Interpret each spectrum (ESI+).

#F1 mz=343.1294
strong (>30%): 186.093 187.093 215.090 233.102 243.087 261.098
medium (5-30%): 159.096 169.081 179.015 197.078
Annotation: Unknown. Eluted at 3.4 min.

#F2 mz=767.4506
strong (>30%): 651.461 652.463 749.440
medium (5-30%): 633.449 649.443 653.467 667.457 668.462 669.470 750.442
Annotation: Losses from the precursor: H2O to 749.440, H3PO4 to 669.470. Eluted at 5.6 min.

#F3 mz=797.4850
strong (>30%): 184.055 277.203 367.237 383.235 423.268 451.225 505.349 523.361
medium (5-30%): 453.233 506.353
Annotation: No confident match or formula. Eluted at 4.2 min.

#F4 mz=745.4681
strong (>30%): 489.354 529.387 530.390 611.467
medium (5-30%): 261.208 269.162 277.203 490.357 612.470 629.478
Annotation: Not annotated. Eluted at 4.9 min.

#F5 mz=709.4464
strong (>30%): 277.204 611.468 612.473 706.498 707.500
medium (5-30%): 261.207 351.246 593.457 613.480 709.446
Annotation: Ion formula probably C39H66O9P+. Eluted at 5.6 min.

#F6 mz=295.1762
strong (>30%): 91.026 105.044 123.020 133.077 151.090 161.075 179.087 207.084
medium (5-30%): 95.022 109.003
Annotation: Small ions: 105.044 C6H5N2+. Eluted at 3.3 min.

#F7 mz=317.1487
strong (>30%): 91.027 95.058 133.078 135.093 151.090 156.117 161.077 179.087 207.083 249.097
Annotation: Unknown. Eluted at 3.4 min.

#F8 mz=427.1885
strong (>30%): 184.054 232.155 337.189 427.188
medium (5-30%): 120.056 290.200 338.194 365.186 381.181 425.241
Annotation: Ion formula probably C23H27N2O6+. This scan alone may not settle the call. Eluted at 3.9 min.

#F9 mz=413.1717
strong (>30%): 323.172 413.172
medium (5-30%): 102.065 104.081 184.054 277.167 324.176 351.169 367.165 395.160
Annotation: Ion formula probably C22H25N2O6+. Eluted at 3.7 min.

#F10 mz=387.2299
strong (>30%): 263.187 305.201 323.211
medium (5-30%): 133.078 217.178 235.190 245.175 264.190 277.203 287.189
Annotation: Tentative formulas, best first: C22H31N2O4+, score 0.14. Eluted at 4.1 min.

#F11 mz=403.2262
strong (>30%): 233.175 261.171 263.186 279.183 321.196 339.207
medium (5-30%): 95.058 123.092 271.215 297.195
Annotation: Small ions: 123.092 C7H11N2+. Eluted at 4.2 min.

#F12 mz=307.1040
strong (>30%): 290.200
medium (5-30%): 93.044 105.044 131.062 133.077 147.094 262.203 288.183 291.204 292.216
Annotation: Unassigned. Eluted at 3.6 min.

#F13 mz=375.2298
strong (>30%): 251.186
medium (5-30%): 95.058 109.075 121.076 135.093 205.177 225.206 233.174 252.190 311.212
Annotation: Losses from the precursor: CH2O2 + H2O to 311.212. Small ions: 121.076 C7H9N2+. Eluted at 5.0 min.

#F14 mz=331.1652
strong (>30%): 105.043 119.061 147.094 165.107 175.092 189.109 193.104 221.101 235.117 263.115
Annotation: Small ions: 119.061 C7H7N2+. Eluted at 3.5 min.

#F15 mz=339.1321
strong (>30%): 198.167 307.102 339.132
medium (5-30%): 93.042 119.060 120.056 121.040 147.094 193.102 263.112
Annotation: Small ions: 119.060 C7H7N2+. Eluted at 3.5 min.

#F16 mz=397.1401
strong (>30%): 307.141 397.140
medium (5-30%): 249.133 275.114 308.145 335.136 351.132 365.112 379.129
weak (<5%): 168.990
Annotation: C21H21N2O6+; most likely C21H20N2O6 as [M+H]+. No structure assigned. Eluted at 3.4 min.

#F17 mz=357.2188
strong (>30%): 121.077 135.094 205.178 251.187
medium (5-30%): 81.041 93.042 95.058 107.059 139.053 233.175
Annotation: Ion formula probably C21H29N2O3+. Eluted at 5.0 min.

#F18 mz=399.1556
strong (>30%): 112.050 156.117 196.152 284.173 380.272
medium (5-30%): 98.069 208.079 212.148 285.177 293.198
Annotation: Ion formula probably C21H23N2O6+. This scan alone may not settle the call. Some main peaks are unassigned, so the spectrum may be mixed. Eluted at 3.6 min.

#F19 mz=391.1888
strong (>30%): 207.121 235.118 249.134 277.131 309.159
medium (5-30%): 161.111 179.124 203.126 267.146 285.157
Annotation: Ion formula probably C21H23N6O2+. Eluted at 3.7 min.

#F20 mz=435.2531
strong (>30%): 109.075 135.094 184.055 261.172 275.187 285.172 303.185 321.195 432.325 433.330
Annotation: No confident match or formula. Eluted at 3.7 min.

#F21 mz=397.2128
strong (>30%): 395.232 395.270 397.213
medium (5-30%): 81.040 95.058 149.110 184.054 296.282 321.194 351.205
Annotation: Ion formula probably C23H29N2O4+. This scan alone may not settle the call. Some main peaks are unassigned, so the spectrum may be mixed. Eluted at 5.0 min.

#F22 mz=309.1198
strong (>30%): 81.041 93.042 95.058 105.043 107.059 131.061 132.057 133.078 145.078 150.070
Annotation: Unassigned. Eluted at 3.7 min.

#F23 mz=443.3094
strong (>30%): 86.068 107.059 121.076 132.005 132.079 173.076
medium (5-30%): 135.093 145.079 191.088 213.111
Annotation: Small ions: 121.076 C7H9N2+. Eluted at 4.5 min.

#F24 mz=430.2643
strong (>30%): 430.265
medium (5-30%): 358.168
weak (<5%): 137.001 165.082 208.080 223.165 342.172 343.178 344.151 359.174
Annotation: No annotation. Eluted at 3.5 min.

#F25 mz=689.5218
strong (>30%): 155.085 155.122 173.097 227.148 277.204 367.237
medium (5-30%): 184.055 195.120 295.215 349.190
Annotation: Small ions: 155.085 C12H11+. Eluted at 4.2 min.

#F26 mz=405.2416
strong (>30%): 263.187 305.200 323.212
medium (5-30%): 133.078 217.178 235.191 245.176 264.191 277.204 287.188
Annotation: Unknown. Eluted at 4.1 min.

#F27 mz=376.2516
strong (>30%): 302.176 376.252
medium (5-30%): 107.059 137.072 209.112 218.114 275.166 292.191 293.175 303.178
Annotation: No annotation. Eluted at 4.4 min.

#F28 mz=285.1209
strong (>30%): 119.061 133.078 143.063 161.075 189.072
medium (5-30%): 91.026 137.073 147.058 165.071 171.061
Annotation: The ion at 143.063 would be the monomer if this is a proton-bound dimer. Small ions: 119.061 C7H7N2+. Eluted at 3.5 min.

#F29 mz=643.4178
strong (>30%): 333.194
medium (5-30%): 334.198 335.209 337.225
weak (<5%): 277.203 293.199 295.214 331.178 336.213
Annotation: Tentative formulas, best first: C33H59N2O10+, score 0.09. Eluted at 4.8 min.

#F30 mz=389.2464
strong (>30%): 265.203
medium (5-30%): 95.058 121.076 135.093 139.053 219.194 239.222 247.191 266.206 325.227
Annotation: Small ions: 121.076 C7H9N2+. Eluted at 5.2 min.

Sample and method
Organism or sample type: Ramaria formosa
Instrument: impact HD
Study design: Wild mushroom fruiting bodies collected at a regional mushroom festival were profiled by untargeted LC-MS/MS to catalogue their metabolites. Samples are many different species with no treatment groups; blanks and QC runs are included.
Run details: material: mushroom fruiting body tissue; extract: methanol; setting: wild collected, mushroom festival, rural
Dataset: Mount Pisgah Mushrooms 2019 Samples
Tags: Mushrooms, Mount Pisgah
MassIVE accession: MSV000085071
